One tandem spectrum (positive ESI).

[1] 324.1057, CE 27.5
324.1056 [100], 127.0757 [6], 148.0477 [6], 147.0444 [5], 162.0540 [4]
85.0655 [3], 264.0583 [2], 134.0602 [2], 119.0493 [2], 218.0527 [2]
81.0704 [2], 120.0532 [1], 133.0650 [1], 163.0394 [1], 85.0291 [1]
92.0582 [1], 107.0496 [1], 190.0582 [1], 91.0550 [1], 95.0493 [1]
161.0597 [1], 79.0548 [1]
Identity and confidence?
Mass differences fit C6H10O5 to 162.0540. Fragments with one fitting formula: 134.0602 C8H8NO+, 127.0757 C7H11O2+, 107.0496 C7H7O+, 95.0493 C6H7O+, 91.0550 C7H7+, 85.0655 C5H9O+, 85.0291 C4H5O2+, 81.0704 C6H9+, 79.0548 C6H7+. No confident formula. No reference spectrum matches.

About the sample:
Species named by the depositors: Nephrolepis auriculata
MS platform: Q Exactive
Dataset: Reference metabolome of Nephrolepis auriculata, several tissues, redundant spectra removed
